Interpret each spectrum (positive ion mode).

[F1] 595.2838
    176.992: 104 [C3H7NaO5P+]
    203.052: 128 [C6H12NaO6+]
    265.008: 334 [C6H11NaO8P+]
    283.019: 863 [C6H13NaO9P+]
    313.273: 549 [C19H37O3+]
    415.222: 999 [C19H37NaO6P+]
    416.225: 124
    433.232: 180 [C19H39NaO7P+]
    577.275: 85 [C25H47NaO11P+]
    595.285: 744 [C25H49NaO12P+ (precursor)]
What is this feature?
Probably LPI 16:0, C25H49O12P, as [M+Na]+. (p = 0.83). RT = 7.3 min

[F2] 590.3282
    109.101: 14
    155.010: 161 [C3H8O5P+]
    239.237: 25
    313.273: 999 [C19H37O3+]
    314.277: 125
    317.063: 30
    335.073: 17
    393.240: 31
    401.289: 20
    537.282: 21
Which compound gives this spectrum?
Probably LPI 16:0, C25H49O12P, as [M+NH4]+. (p = 0.78). RT = 7.3 min

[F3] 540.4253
    102.091: 17
    123.080: 15
    123.117: 178 [C9H15+]
    283.263: 97 [C18H35O2+]
    300.289: 40 [C18H38NO2+]
    340.321: 999 [C21H42NO2+]
    341.324: 121
    366.336: 41 [C23H44NO2+]
    492.445: 17
    540.425: 340 [C31H58NO6+ (precursor)]
Identity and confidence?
C31H58NO6+; most likely C31H57NO6 as [M+H]+. No structure assigned. Likely class: Fatty Acyls. (p = 0.81). RT = 7.6 min.
Possible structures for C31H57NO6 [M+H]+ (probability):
- CCCCCCCCCCCCCCCC(=O)OCCN1C(C)(C)CC(OC(=O)CCC(=O)O)CC1(C)C (in silico): 23%
- other: 77%

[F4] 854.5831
    131.070: 176 [C6H11O3+]
    133.086: 904 [C6H13O3+]
    177.112: 164 [C8H17O4+]
    247.206: 293 [C17H27O+]
    291.232: 446 [C19H31O2+]
    399.051: 481
    445.056: 999
    593.549: 429 [C38H73O4+]
    594.553: 445
    837.360: 167
Best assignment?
Ion formula probably C43H84NO15+. (p = 0.78). RT = 7.6 min

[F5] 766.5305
    121.065: 90 [C8H9O+]
    123.080: 65 [C8H11O+]
    131.070: 165 [C6H11O3+]
    133.086: 999 [C6H13O3+]
    147.080: 80 [C10H11O+]
    165.091: 120 [C10H13O2+]
    175.097: 72 [C8H15O4+]
    177.112: 176 [C8H17O4+]
    247.206: 276 [C17H27O+]
    291.232: 499 [C19H31O2+]
What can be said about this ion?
Tentatively CCCCCCCCCc1ccc(OCCOCCOCCOCCOCCOCCOCCOCCOCCOCCOCCOCCO)cc1 or a related isomer (C39H72O13, [M+NH4]+). Likely class: Phenol ethers. (p = 0.52). RT = 7.6 min.
Possible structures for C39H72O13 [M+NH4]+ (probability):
- CCCCCCCCCc1ccc(OCCOCCOCCOCCOCCOCCOCCOCCOCCOCCOCCOCCO)cc1: 36%
- CCC(C)CCC(CC)c1ccc(OCCOCCOCCOCCOCCOCCOCCOCCOCCOCCOCCOCCO)cc1: 4%
- CCCCCCC(C)(C)c1ccc(OCCOCCOCCOCCOCCOCCOCCOCCOCCOCCOCCOCCO)cc1: 3%
- other: 57%

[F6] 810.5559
    121.065: 96 [C8H9O+]
    131.070: 168 [C6H11O3+]
    133.086: 999 [C6H13O3+]
    147.080: 116 [C10H11O+]
    165.091: 104 [C10H13O2+]
    175.096: 75 [C8H15O4+]
    177.112: 213 [C8H17O4+]
    247.206: 326 [C17H27O+]
    273.221: 85 [C19H29O+]
    291.232: 534 [C19H31O2+]
What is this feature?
Tentatively CCCCCCCCCc1ccc(OCCOCCOCCOCCOCCOCCOCCOCCOCCOCCOCCOCCOCCO)cc1 or a related isomer (C41H76O14, [M+NH4]+). Likely class: Phenol ethers. (p = 0.52). RT = 7.6 min.
Possible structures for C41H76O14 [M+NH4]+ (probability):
- CCCCCCCCCc1ccc(OCCOCCOCCOCCOCCOCCOCCOCCOCCOCCOCCOCCOCCO)cc1: 38%
- CCC(C)CCC(CC)c1ccc(OCCOCCOCCOCCOCCOCCOCCOCCOCCOCCOCCOCCOCCO)cc1: 6%
- CCCCCCC(C)(C)c1ccc(OCCOCCOCCOCCOCCOCCOCCOCCOCCOCCOCCOCCOCCO)cc1: 5%
- CCCCCC(C)(CC)c1ccc(OCCOCCOCCOCCOCCOCCOCCOCCOCCOCCOCCOCCOCCO)cc1: 4%
- other: 47%

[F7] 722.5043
    121.065: 94 [C8H9O+]
    131.070: 144 [C6H11O3+]
    133.086: 999 [C6H13O3+]
    147.080: 87 [C10H11O+]
    165.091: 136 [C10H13O2+]
    175.096: 77 [C8H15O4+]
    177.112: 225 [C8H17O4+]
    209.117: 72 [C12H17O3+]
    247.206: 340 [C17H27O+]
    291.232: 608 [C19H31O2+]
Annotation?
Tentatively CCCCCCCCCc1ccc(OCCOCCOCCOCCOCCOCCOCCOCCOCCOCCOCCO)cc1 or a related isomer (C37H68O12, [M+NH4]+). (p = 0.53). RT = 7.6 min.
Possible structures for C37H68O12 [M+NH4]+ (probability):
- CCCCCCCCCc1ccc(OCCOCCOCCOCCOCCOCCOCCOCCOCCOCCOCCO)cc1: 39%
- CCCCCCC(C)(C)c1ccc(OCCOCCOCCOCCOCCOCCOCCOCCOCCOCCOCCO)cc1: 5%
- CCC(C)CCC(CC)c1ccc(OCCOCCOCCOCCOCCOCCOCCOCCOCCOCCOCCO)cc1: 5%
- CCCCCC(C)(CC)c1ccc(OCCOCCOCCOCCOCCOCCOCCOCCOCCOCCOCCO)cc1: 4%
- other: 47%

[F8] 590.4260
    121.065: 200 [C8H9O+]
    123.080: 104 [C8H11O+]
    131.070: 96 [C6H11O3+]
    133.086: 999
    147.080: 117 [C10H11O+]
    165.091: 307 [C10H13O2+]
    177.112: 272
    209.117: 173 [C12H17O3+]
    247.206: 352 [C17H27O+]
    291.232: 723 [C19H31O2+]
Identity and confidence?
Tentatively CCCCCCCCCc1ccc(OCCOCCOCCOCCOCCOCCOCCOCCO)cc1 or a related isomer (C31H56O9, [M+NH4]+). (p = 0.52). RT = 7.6 min.
Possible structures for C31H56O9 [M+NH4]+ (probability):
- CCCCCCCCCc1ccc(OCCOCCOCCOCCOCCOCCOCCOCCO)cc1: 32%
- CCCCCCC(C)(C)c1ccc(OCCOCCOCCOCCOCCOCCOCCOCCO)cc1: 6%
- CCC(C)CCC(CC)c1ccc(OCCOCCOCCOCCOCCOCCOCCOCCO)cc1: 4%
- CCCCC(CCCC)c1ccc(OCCOCCOCCOCCOCCOCCOCCOCCO)cc1: 4%
- CCCCCC(C)(CC)c1ccc(OCCOCCOCCOCCOCCOCCOCCOCCO)cc1: 3%
- other: 51%

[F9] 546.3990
    121.065: 215 [C8H9O+]
    123.080: 96 [C8H11O+]
    133.086: 999
    147.081: 103 [C10H11O+]
    165.091: 434 [C10H13O2+]
    177.112: 249
    209.117: 249 [C12H17O3+]
    247.206: 276 [C17H27O+]
    291.232: 588 [C19H31O2+]
    403.232: 202 [C20H35O8+]
What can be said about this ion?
Tentatively CCCCCCCCCc1ccc(OCCOCCOCCOCCOCCOCCOCCO)cc1 or a related isomer (C29H52O8, [M+NH4]+). (p = 0.51). RT = 7.7 min.
Possible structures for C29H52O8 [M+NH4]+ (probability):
- CCCCCCCCCc1ccc(OCCOCCOCCOCCOCCOCCOCCO)cc1: 21%
- CCCCCCC(C)(C)c1ccc(OCCOCCOCCOCCOCCOCCOCCO)cc1: 17%
- other: 62%

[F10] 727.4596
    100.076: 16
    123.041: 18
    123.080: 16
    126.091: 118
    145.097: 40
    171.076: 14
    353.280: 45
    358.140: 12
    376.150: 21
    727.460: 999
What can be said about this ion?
The ion is C37H68NaO12+. This ion alone may not settle the call. RT = 7.7 min

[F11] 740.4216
    100.076: 194 [C5H10NO+]
    126.091: 66 [C7H12NO+]
    129.102: 999 [C6H13N2O+]
    142.086: 112 [C7H12NO2+]
    155.081: 167 [C7H11N2O2+]
    331.274: 116 [C21H35N2O+]
    332.124: 140 [C16H18N3O5+]
    349.285: 371 [C21H37N2O2+]
    367.295: 115 [C21H39N2O3+]
    392.145: 82
Annotation?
Ion formula probably C39H58N5O9+. (p = 0.79). RT = 7.7 min

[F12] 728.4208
    100.076: 180 [C5H10NO+]
    129.102: 999 [C6H13N2O+]
    155.081: 231 [C7H11N2O2+]
    156.102: 106 [C8H14NO2+]
    195.174: 68 [C13H23O+]
    305.258: 173 [C19H33N2O+]
    323.269: 591 [C19H35N2O2+]
    324.273: 72
    332.124: 231 [C16H18N3O5+]
    341.280: 113 [C19H37N2O3+]
What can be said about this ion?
C38H58N5O9+; most likely C38H57N5O9 as [M+H]+. No structure assigned. Likely class: Carboxylic acids and derivatives. (p = 0.77). RT = 7.7 min

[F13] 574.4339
    121.065: 275 [C8H9O+]
    133.086: 999
    165.091: 323 [C10H13O2+]
    177.112: 241
    209.117: 198 [C12H17O3+]
    247.205: 328 [C17H27O+]
    291.232: 492 [C19H31O2+]
    292.235: 150
    403.232: 212 [C20H35O8+]
    529.374: 137 [C29H53O8+]
Identity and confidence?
Ion formula probably C31H60NO8+. The call may need more than this one scan. (p = 0.66). RT = 7.7 min

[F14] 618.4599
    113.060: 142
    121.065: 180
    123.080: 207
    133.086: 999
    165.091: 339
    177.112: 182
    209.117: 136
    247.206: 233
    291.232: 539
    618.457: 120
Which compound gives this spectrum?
No annotation. RT = 7.7 min

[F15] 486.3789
    121.065: 675 [C8H9O+]
    133.086: 999
    165.091: 828 [C10H13O2+]
    177.112: 187
    209.078: 172
    209.117: 276 [C12H17O3+]
    247.206: 370 [C17H27O+]
    291.232: 367
    315.180: 602 [C16H27O6+]
    486.379: 161 [C27H52NO6+ (precursor)]
Best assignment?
Ion formula probably C27H52NO6+. (p = 0.51). RT = 7.7 min

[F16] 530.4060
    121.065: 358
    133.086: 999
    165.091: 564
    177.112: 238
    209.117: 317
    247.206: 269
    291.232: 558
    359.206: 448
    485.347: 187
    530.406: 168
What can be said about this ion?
Tentative formulas, best first: C29H56NO7+, score 0.51. If C29H56NO7+: fragments: 485.347 C27H49O7+, 359.206 C18H31O7+, 291.232 C19H31O2+, 247.206 C17H27O+, 209.117 C12H17O3+, 165.091 C10H13O2+, 121.065 C8H9O+. Precursor loses C2H7N to 485.347. RT = 7.7 min

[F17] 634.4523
    121.065: 198 [C8H9O+]
    123.080: 93 [C8H11O+]
    131.070: 94 [C6H11O3+]
    133.086: 999 [C6H13O3+]
    147.080: 145 [C10H11O+]
    165.091: 247 [C10H13O2+]
    177.112: 228 [C8H17O4+]
    209.117: 118 [C12H17O3+]
    247.205: 295 [C17H27O+]
    291.232: 657 [C19H31O2+]
What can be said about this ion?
Tentatively Nonoxynol-9, CCCCCCCCCc1ccc(OCCOCCOCCOCCOCCOCCOCCOCCOCCO)cc1 (C33H60O10, [M+NH4]+). Likely class: Phenol ethers. (p = 0.64). RT = 7.7 min.
Possible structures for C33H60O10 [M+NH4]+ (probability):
- Nonoxynol-9, CCCCCCCCCc1ccc(OCCOCCOCCOCCOCCOCCOCCOCCOCCO)cc1: 64%
- CCC(C)CC(C)(CC)c1ccc(OCCOCCOCCOCCOCCOCCOCCOCCOCCO)cc1: 6%
- CCC(C)CCC(CC)c1ccc(OCCOCCOCCOCCOCCOCCOCCOCCOCCO)cc1: 5%
- CCCCCCC(C)(C)c1ccc(OCCOCCOCCOCCOCCOCCOCCOCCOCCO)cc1: 4%
- other: 21%

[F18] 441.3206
    121.065: 999 [C8H9O+]
    123.042: 229
    133.086: 959
    147.080: 164 [C10H11O+]
    165.091: 909 [C10H13O2+]
    209.117: 294 [C12H17O3+]
    247.206: 287 [C17H27O+]
    271.154: 190 [C14H23O5+]
    291.232: 286 [C19H31O2+]
    315.180: 327 [C16H27O6+]
What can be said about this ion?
Tentatively CCCCCCCCCc1ccc(OCCOCCOCCOCCOCCO)cc1 or a related isomer (C25H44O6, [M+H]+). (p = 0.51). RT = 7.7 min.
Possible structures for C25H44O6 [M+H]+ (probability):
- CCCCCCCCCc1ccc(OCCOCCOCCOCCOCCO)cc1: 37%
- CCCCCCC(C)(C)c1ccc(OCCOCCOCCOCCOCCO)cc1: 14%
- other: 49%

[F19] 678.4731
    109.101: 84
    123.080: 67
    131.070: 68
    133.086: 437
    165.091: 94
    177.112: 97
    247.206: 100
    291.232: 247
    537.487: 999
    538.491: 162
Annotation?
Tentative formulas, best first: C42H64NO6+, score 0.49. Small ions: 109.101 C8H13+. RT = 7.7 min

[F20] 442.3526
    109.101: 196 [C8H13+]
    121.065: 971 [C8H9O+]
    123.041: 324
    123.080: 212 [C8H11O+]
    133.086: 854
    165.091: 999 [C10H13O2+]
    209.117: 300 [C12H17O3+]
    271.154: 718 [C14H23O5+]
    291.231: 242
    315.181: 318
Identity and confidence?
C25H48NO5+; most likely C25H44O5 as [M+NH4]+. No structure assigned. (p = 0.77). RT = 7.8 min

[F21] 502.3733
    121.065: 370 [C8H9O+]
    133.086: 999
    147.080: 113 [C10H11O+]
    165.091: 706 [C10H13O2+]
    177.112: 305
    209.117: 266 [C12H17O3+]
    247.206: 246 [C17H27O+]
    271.154: 97 [C14H23O5+]
    291.232: 609
    359.206: 464 [C18H31O7+]
Which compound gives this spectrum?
Tentatively CCCCCCCCCc1ccc(OCCOCCOCCOCCOCCOCCO)cc1 or a related isomer (C27H48O7, [M+NH4]+). Likely class: Benzene and substituted derivatives. (p = 0.51). RT = 7.8 min.
Possible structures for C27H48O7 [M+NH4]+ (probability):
- CCCCCCCCCc1ccc(OCCOCCOCCOCCOCCOCCO)cc1: 37%
- CCCCCCC(C)(C)c1ccc(OCCOCCOCCOCCOCCOCCO)cc1: 29%
- CCC(C)CCC(CC)c1ccc(OCCOCCOCCOCCOCCOCCO)cc1: 4%
- other: 30%

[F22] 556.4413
    123.041: 53
    130.086: 39
    131.070: 40 [C6H11O3+]
    133.086: 999 [C6H13O3+]
    134.089: 30
    177.112: 297 [C8H17O4+]
    221.138: 48 [C10H21O5+]
    283.175: 47 [C12H27O7+]
    327.201: 30
    371.227: 224 [C16H35O9+]
What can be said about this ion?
Tentatively Octaethylene glycol monododecyl ether, CCCCCCCCCCCCOCCOCCOCCOCCOCCOCCOCCOCCO or a related isomer (C28H58O9, [M+NH4]+). (p = 0.68). RT = 7.8 min.
Possible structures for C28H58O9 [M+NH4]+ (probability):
- Octaethylene glycol monododecyl ether, CCCCCCCCCCCCOCCOCCOCCOCCOCCOCCOCCOCCO: 68%
- other: 32%

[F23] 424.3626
    123.042: 81
    123.080: 40
    133.086: 999
    151.096: 96 [C6H15O4+]
    169.026: 76
    177.112: 148
    195.123: 70 [C8H19O5+]
    237.110: 50
    239.149: 953 [C10H23O6+]
    240.152: 53
Which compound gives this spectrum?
[M+NH4]+ of C22H46O6; probably Laureth-5, CCCCCCCCCCCCOCCOCCOCCOCCOCCO or a near isomer. Likely class: Organooxygen compounds. (p = 0.79). RT = 7.8 min.
Possible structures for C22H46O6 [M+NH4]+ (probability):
- Laureth-5, CCCCCCCCCCCCOCCOCCOCCOCCOCCO: 44%
- CCCCCCCCCCC(C)OCCOCCOCCOCCOCCO: 17%
- CCCCCCCCCC(CC)OCCOCCOCCOCCOCCO: 4%
- CCCCCCCC(CCCC)OCCOCCOCCOCCOCCO: 3%
- other: 32%

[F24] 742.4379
    100.076: 144 [C5H10NO+]
    126.091: 999 [C7H12NO+]
    145.097: 491 [C6H13N2O2+]
    171.076: 140 [C7H11N2O3+]
    223.205: 53 [C15H27O+]
    316.129: 34
    358.139: 92 [C18H20N3O5+]
    367.295: 361 [C21H39N2O3+]
    368.299: 35
    376.150: 198 [C18H22N3O6+]
Identity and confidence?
Ion formula probably C39H60N5O9+. Likely class: Carboxylic acids and derivatives. (p = 0.81). RT = 7.8 min

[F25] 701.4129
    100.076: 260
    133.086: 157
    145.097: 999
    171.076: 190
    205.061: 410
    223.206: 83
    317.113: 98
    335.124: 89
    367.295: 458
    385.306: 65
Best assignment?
Small ions: 171.076 C7H11N2O3+, 145.097 C6H13N2O2+. RT = 7.9 min

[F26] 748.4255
    109.101: 41 [C8H13+]
    165.100: 125 [C7H14N2NaO+]
    373.283: 209
    398.132: 721
    398.154: 103
    399.135: 85
    593.551: 320
    594.553: 53
    607.528: 90
    748.425: 999 [C39H59N5NaO8+ (precursor)]
What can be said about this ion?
Ion formula probably C39H59N5NaO8+. (p = 0.51). RT = 7.9 min

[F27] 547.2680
    111.044: 13
    119.086: 999 [C9H11+]
    120.089: 58
    123.042: 18
    123.081: 18
    129.055: 21
    133.065: 64 [C9H9O+]
    279.123: 13
    528.477: 29
    529.480: 20
Identity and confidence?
Ion formula probably C28H39N2O9+. This scan alone may not settle the call. (p = 0.51). RT = 8.0 min

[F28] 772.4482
    100.076: 723 [C5H10NO+]
    145.097: 999 [C6H13N2O2+]
    156.102: 287 [C8H14NO2+]
    171.076: 208 [C7H11N2O3+]
    223.206: 122 [C15H27O+]
    332.124: 591 [C16H18N3O5+]
    350.134: 146 [C16H20N3O6+]
    367.295: 632 [C21H39N2O3+]
    385.306: 98 [C21H41N2O4+]
    406.160: 160
What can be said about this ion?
Tentatively CCCCCCCCCCCC(OC(=O)C(CCCCN(O)C(=O)CC)NC(=O)c1coc(-c2ccccc2O)n1)C(C)C(=O)NC1CCCCN(O)C1=O or a related isomer (C40H61N5O10, [M+H]+). (p = 0.51). RT = 8.0 min.
Possible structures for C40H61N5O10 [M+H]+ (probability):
- CCCCCCCCCCCC(OC(=O)C(CCCCN(O)C(=O)CC)NC(=O)c1coc(-c2ccccc2O)n1)C(C)C(=O)NC1CCCCN(O)C1=O: 26%
- other: 74%

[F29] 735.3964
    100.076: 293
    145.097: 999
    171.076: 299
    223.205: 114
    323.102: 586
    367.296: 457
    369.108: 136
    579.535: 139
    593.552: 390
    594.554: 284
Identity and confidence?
Small ions: 171.076 C7H11N2O3+, 145.097 C6H13N2O2+. RT = 8.0 min

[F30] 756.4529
    100.076: 232 [C5H10NO+]
    126.091: 999 [C7H12NO+]
    129.102: 651 [C6H13N2O+]
    145.097: 449 [C6H13N2O2+]
    155.081: 142 [C7H11N2O2+]
    171.076: 121 [C7H11N2O3+]
    332.124: 142 [C16H18N3O5+]
    351.300: 365 [C21H39N2O2+]
    376.150: 158 [C18H22N3O6+]
    381.311: 313 [C22H41N2O3+]
Which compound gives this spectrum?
Ion formula probably C40H62N5O9+. Likely class: Carboxylic acids and derivatives. (p = 0.72). RT = 8.0 min

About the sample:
Source: Streptomyces sp.
Acquired on: Q Exactive
Preparation in this study: Strains grown 14 days at 28 C on solid ISP-2 in 96-deep-well plates, extracted with methanol by sonication, dried, redissolved in 50% methanol. Kinetex C18 UHPLC, Q Exactive, positive mode DDA.
Study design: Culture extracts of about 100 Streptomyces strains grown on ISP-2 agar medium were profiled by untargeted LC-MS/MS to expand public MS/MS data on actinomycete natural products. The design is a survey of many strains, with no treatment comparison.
Sample metadata: material: culture extract; time: 14 days; medium: ISP-2 agar; method: C18 reversed phase, positive mode DDA, Q Exactive; extract: methanol
Dataset: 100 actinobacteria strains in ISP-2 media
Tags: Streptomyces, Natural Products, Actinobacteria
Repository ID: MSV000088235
